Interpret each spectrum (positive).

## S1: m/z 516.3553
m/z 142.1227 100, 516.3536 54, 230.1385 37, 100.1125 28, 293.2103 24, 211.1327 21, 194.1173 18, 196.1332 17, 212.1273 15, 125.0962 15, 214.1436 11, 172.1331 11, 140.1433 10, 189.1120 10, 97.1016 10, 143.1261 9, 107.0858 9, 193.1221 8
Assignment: Low-mass fragments fit 142.1227 C8H16NO+, 140.1433 C9H18N+, 107.0858 C8H11+, 100.1125 C6H14N+, 97.1016 C7H13+. Formula candidates: C26H51N3O5P+ 0.21. tR 242 s.

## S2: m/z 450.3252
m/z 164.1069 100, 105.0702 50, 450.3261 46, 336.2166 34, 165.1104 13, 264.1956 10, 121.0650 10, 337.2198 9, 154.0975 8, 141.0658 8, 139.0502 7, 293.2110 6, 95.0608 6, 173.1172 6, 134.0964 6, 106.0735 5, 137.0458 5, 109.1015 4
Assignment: Low-mass fragments fit 154.0975 C7H12N3O+, 141.0658 C6H9N2O2+, 139.0502 C6H7N2O2+, 134.0964 C9H12N+, 121.0650 C8H9O+, 105.0702 C8H9+, 95.0608 C5H7N2+. tR 242 s.

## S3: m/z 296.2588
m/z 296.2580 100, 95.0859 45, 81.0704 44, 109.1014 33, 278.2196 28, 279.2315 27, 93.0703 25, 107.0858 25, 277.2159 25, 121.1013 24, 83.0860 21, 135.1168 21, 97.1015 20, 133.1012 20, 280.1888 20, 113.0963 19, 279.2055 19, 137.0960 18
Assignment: Best ion formula, uncertain: C18H34NO2+. Estimated probability 0.80. tR 243 s.
Fragment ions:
- m/z 296.2580 precursor
- m/z 279.2315 C18H31O2+ (NH3 lost)
- m/z 137.0960 C9H13O+ (C9H21NO lost)
- m/z 135.1168 C10H15+ (C8H19NO2 lost)
- m/z 113.0963 C7H13O+ (C11H21NO lost)
- m/z 109.1014 C8H13+ (C10H21NO2 lost)
- m/z 107.0858 C8H11+ (C10H23NO2 lost)
- m/z 97.1015 C7H13+ (C11H21NO2 lost)
- m/z 95.0859 C7H11+
- m/z 93.0703 C7H9+
- m/z 83.0860 C6H11+
- m/z 81.0704 C6H9+

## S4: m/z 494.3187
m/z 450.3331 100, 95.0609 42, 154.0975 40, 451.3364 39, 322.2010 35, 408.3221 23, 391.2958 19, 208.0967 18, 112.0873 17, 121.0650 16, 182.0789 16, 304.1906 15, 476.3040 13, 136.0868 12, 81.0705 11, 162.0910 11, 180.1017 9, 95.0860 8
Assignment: Low-mass fragments fit 154.0975 C7H12N3O+, 136.0868 C7H10N3+, 121.0650 C8H9O+, 112.0873 C5H10N3+, 95.0860 C7H11+, 95.0609 C5H7N2+, 81.0705 C6H9+. tR 243 s.

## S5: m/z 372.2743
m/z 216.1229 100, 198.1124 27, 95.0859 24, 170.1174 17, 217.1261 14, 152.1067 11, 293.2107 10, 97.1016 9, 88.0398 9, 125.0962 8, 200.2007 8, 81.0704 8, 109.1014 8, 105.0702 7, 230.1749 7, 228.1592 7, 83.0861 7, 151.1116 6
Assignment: Best ion formula, uncertain: C20H38NO5+. Estimated probability 0.59. tR 243 s.
Fragment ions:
- m/z 293.2107 C18H29O3+ (C2H9NO2 lost)
- m/z 230.1749 C12H24NO3+ (C8H14O2 lost)
- m/z 228.1592 C12H22NO3+ (C8H16O2 lost)
- m/z 216.1229 C10H18NO4+ (C10H20O lost)
- m/z 200.2007 C12H26NO+ (C8H12O4 lost)
- m/z 198.1124 C10H16NO3+ (C10H22O2 lost)
- m/z 170.1174 C9H16NO2+
- m/z 152.1067 C9H14NO+
- m/z 151.1116 C10H15O+
- m/z 109.1014 C8H13+
- m/z 105.0702 C8H9+
- m/z 97.1016 C7H13+
- m/z 95.0859 C7H11+
- m/z 88.0398 C3H6NO2+
- m/z 83.0861 C6H11+
- m/z 81.0704 C6H9+

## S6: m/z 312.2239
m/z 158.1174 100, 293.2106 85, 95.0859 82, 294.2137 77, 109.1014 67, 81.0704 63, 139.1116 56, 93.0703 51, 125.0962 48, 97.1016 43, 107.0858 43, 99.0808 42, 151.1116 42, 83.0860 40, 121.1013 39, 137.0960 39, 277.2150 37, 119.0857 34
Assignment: Best ion formula, uncertain: C18H31O4+. The selected precursor is its M+1 isotope peak. Estimated probability 0.82. tR 244 s.

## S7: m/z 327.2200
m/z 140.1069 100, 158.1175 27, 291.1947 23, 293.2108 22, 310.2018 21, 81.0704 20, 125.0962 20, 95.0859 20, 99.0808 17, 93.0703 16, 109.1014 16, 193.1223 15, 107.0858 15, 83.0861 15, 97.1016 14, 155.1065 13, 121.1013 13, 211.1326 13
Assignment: Low-mass fragments fit 140.1069 C8H14NO+, 109.1014 C8H13+, 107.0858 C8H11+, 99.0808 C6H11O+, 97.1016 C7H13+, 95.0859 C7H11+, 93.0703 C7H9+, 83.0861 C6H11+, 81.0704 C6H9+. tR 244 s.

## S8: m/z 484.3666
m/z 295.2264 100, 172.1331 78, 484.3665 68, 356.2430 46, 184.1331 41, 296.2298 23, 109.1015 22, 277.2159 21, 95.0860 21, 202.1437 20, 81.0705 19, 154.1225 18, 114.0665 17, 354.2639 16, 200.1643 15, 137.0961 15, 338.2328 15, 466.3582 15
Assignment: Mass differences fit H2O to 466.3582. Low-mass fragments fit 137.0961 C9H13O+, 114.0665 C4H8N3O+, 109.1015 C8H13+, 95.0860 C7H11+, 81.0705 C6H9+. tR 244 s.

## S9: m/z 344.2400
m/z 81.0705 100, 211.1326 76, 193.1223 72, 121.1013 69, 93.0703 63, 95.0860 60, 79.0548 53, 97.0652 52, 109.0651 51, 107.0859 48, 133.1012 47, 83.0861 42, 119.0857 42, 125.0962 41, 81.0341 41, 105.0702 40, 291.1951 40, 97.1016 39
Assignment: Low-mass fragments fit 119.0857 C9H11+, 109.0651 C7H9O+, 107.0859 C8H11+, 105.0702 C8H9+, 97.1016 C7H13+, 97.0652 C6H9O+, 95.0860 C7H11+, 93.0703 C7H9+, 83.0861 C6H11+, 81.0705 C6H9+, 81.0341 C5H5O+, 79.0548 C6H7+. tR 245 s.

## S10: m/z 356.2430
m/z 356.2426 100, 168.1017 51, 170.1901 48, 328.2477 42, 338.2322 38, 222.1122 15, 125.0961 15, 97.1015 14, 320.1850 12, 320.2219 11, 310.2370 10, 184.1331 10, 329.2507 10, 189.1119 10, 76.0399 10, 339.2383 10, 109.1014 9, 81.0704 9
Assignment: Best ion formula, uncertain: C19H34NO5+. This scan alone may not settle the call. Estimated probability 0.69. tR 245 s.
Fragment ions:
- m/z 356.2426 precursor
- m/z 338.2322 C19H32NO4+ (H2O lost)
- m/z 328.2477 C18H34NO4+ (CO lost)
- m/z 320.2219 C19H30NO3+ (2 H2O lost)
- m/z 310.2370 C18H32NO3+ (CH2O2 lost)
- m/z 189.1119 C9H17O4+ (C10H17NO lost)
- m/z 184.1331 C10H18NO2+ (C9H16O3 lost)
- m/z 170.1901 C11H24N+ (C8H10O5 lost)
- m/z 168.1017 C9H14NO2+ (C10H20O3 lost)
- m/z 109.1014 C8H13+
- m/z 97.1015 C7H13+
- m/z 81.0704 C6H9+
- m/z 76.0399 C2H6NO2+

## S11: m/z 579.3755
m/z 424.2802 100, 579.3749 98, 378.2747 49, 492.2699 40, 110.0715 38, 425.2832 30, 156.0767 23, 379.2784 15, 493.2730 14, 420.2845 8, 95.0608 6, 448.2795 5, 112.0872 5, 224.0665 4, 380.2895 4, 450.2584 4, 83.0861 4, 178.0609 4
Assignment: Low-mass fragments fit 156.0767 C6H10N3O2+, 110.0715 C5H8N3+, 95.0608 C5H7N2+. Often a marker: 110.0715 (histidine immonium); isomers are possible. tR 246 s.

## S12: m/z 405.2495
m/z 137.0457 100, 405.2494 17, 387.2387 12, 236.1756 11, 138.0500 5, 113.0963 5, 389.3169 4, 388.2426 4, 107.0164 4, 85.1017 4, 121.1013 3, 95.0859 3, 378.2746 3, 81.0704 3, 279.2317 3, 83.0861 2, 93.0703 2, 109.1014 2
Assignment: Mass differences fit H2O to 387.2387. Formula candidates: C21H33N4O4+ 0.73. If right, neutral C21H32N4O4, [M+H]+. Under C21H33N4O4+: main product ions: 387.2387 C21H31N4O3+, 236.1756 C13H22N3O+, 137.0457 C5H5N4O+, 113.0963 C7H13O+. tR 246 s.

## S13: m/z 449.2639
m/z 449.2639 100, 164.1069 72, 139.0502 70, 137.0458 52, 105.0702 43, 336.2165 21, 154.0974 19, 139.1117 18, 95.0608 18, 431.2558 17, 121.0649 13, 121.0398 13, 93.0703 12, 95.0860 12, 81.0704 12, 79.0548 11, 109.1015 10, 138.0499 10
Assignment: Low-mass fragments fit 154.0974 C7H12N3O+, 139.1117 C9H15O+, 139.0502 C6H7N2O2+, 137.0458 C5H5N4O+, 121.0649 C8H9O+, 109.1015 C8H13+, 105.0702 C8H9+, 95.0860 C7H11+, 95.0608 C5H7N2+, 93.0703 C7H9+, 81.0704 C6H9+, 79.0548 C6H7+. tR 246 s.

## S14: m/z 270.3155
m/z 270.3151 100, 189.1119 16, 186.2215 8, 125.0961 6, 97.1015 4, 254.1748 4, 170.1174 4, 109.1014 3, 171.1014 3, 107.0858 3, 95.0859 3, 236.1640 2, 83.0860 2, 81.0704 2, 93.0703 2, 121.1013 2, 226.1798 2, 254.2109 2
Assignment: Best ion formula, uncertain: C18H40N+. tR 247 s.

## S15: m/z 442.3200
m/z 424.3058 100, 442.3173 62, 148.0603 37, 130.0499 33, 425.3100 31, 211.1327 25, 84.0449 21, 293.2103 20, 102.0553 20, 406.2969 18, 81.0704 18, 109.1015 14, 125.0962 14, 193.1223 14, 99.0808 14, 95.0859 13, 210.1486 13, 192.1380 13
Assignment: Low-mass fragments fit 130.0499 C5H8NO3+, 109.1015 C8H13+, 102.0553 C4H8NO2+, 99.0808 C6H11O+, 95.0859 C7H11+, 84.0449 C4H6NO+, 81.0704 C6H9+. Often a marker: 84.0449 (glutamate or glutamine fragment); isomers are possible. tR 247 s.

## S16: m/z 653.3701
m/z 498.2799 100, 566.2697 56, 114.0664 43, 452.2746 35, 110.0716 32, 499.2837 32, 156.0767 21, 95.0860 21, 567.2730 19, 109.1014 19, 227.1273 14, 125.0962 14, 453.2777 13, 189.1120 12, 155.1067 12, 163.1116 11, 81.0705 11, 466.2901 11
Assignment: Low-mass fragments fit 156.0767 C6H10N3O2+, 155.1067 C9H15O2+, 114.0664 C4H8N3O+, 110.0716 C5H8N3+, 109.1014 C8H13+, 95.0860 C7H11+, 81.0705 C6H9+. Often a marker: 110.0716 (histidine immonium); isomers are possible. tR 247 s.

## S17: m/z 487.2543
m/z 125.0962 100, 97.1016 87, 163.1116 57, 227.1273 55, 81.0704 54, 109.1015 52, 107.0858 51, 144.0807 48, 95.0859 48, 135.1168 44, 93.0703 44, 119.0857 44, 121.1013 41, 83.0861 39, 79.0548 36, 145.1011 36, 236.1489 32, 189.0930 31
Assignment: Low-mass fragments fit 145.1011 C11H13+, 144.0807 C10H10N+, 135.1168 C10H15+, 119.0857 C9H11+, 109.1015 C8H13+, 107.0858 C8H11+, 97.1016 C7H13+, 95.0859 C7H11+, 93.0703 C7H9+, 83.0861 C6H11+, 81.0704 C6H9+, 79.0548 C6H7+. Formula candidates: C25H35N4O6+ 0.11. tR 247 s.

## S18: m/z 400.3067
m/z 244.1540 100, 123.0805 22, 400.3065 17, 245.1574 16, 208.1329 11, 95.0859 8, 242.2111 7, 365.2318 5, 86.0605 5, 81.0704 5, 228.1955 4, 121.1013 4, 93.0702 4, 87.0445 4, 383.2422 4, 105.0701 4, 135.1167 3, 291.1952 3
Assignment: Low-mass fragments fit 123.0805 C8H11O+, 95.0859 C7H11+, 86.0605 C4H8NO+. Formula candidates: C22H42NO5+ 0.43. tR 248 s.

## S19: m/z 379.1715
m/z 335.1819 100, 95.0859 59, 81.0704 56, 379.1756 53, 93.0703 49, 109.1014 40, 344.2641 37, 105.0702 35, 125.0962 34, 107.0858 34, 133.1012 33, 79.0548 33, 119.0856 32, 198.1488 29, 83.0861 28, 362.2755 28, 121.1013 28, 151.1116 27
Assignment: C18H28NaO7+; most likely C18H28O7 as [M+Na]+. No structure assigned. This ion alone may not settle the call. Estimated probability 0.74. tR 248 s.
Fragment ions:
- m/z 379.1756 precursor
- m/z 151.1116 C10H15O+
- m/z 119.0856 C9H11+
- m/z 109.1014 C8H13+
- m/z 107.0858 C8H11+
- m/z 105.0702 C8H9+
- m/z 95.0859 C7H11+
- m/z 93.0703 C7H9+
- m/z 83.0861 C6H11+
- m/z 81.0704 C6H9+
- m/z 79.0548 C6H7+

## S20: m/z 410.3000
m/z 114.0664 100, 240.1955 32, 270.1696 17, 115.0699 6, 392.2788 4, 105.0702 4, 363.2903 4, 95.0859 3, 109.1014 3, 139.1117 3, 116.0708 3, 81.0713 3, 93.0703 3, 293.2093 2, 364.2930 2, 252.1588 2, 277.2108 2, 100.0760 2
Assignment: Low-mass fragments fit 114.0664 C4H8N3O+. Formula candidates: C22H40N3O4+ 0.44. tR 248 s.

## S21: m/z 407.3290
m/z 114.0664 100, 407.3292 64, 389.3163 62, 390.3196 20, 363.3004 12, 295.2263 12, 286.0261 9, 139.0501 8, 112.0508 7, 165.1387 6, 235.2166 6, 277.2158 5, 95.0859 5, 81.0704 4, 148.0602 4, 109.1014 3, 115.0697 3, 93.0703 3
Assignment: Low-mass fragments fit 165.1387 C10H17N2+, 139.0501 C6H7N2O2+, 114.0664 C4H8N3O+, 112.0508 C4H6N3O+. tR 248 s.

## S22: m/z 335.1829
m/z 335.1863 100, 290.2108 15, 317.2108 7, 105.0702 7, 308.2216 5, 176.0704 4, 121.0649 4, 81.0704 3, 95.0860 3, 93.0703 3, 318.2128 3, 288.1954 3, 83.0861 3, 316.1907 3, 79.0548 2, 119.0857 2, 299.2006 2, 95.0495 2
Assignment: Low-mass fragments fit 121.0649 C8H9O+, 119.0857 C9H11+, 105.0702 C8H9+, 95.0860 C7H11+, 95.0495 C6H7O+, 93.0703 C7H9+, 83.0861 C6H11+, 81.0704 C6H9+, 79.0548 C6H7+. tR 248 s.

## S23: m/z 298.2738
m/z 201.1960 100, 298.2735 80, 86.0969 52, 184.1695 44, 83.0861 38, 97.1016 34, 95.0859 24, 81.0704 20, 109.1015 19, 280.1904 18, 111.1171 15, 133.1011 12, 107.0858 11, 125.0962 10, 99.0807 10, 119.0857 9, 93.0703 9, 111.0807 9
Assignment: Best ion formula, uncertain: C18H36NO2+. Estimated probability 0.86. tR 248 s.
Fragment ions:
- m/z 298.2735 precursor
- m/z 184.1695 C11H22NO+ (C7H14O lost)
- m/z 119.0857 C9H11+ (C9H25NO2 lost)
- m/z 111.1171 C8H15+ (C10H21NO2 lost)
- m/z 111.0807 C7H11O+ (C11H25NO lost)
- m/z 109.1015 C8H13+ (C10H23NO2 lost)
- m/z 107.0858 C8H11+ (C10H25NO2 lost)
- m/z 99.0807 C6H11O+ (C12H25NO lost)
- m/z 97.1016 C7H13+
- m/z 95.0859 C7H11+
- m/z 93.0703 C7H9+
- m/z 86.0969 C5H12N+
- m/z 83.0861 C6H11+
- m/z 81.0704 C6H9+

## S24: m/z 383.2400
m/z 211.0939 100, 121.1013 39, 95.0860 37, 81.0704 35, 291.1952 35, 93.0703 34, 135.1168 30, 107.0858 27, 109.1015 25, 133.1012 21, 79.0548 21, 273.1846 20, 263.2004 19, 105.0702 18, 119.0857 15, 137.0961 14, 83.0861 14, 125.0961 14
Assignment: Low-mass fragments fit 137.0961 C9H13O+, 135.1168 C10H15+, 119.0857 C9H11+, 109.1015 C8H13+, 107.0858 C8H11+, 105.0702 C8H9+, 95.0860 C7H11+, 93.0703 C7H9+, 83.0861 C6H11+, 81.0704 C6H9+, 79.0548 C6H7+. Formula candidates: C19H36NaO6+ 0.12. tR 249 s.

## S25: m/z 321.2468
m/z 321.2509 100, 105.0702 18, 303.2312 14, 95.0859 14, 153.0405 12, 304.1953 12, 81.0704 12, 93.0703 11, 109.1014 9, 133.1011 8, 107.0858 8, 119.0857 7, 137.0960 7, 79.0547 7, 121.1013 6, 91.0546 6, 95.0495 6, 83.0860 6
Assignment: Low-mass fragments fit 119.0857 C9H11+, 109.1014 C8H13+, 107.0858 C8H11+, 105.0702 C8H9+, 95.0859 C7H11+, 95.0495 C6H7O+, 93.0703 C7H9+, 91.0546 C7H7+, 83.0860 C6H11+, 81.0704 C6H9+, 79.0547 C6H7+. Often a marker: 91.0546 (benzyl or tropylium); isomers are possible. tR 250 s.

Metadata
Source given for the study: Homo sapiens
Instrument: Q Exactive
Preparation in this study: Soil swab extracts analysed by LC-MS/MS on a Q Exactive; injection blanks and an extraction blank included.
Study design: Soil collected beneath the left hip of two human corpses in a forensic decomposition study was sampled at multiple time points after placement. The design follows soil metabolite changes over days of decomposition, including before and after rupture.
Sample metadata: setting: pine forest; treatment: corpse decomposition; health: post rupture; material: soil beneath corpse left hip; time: 14 days since placement
Dataset: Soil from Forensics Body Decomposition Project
Tags: Corpse, Swab, Decomposition
MassIVE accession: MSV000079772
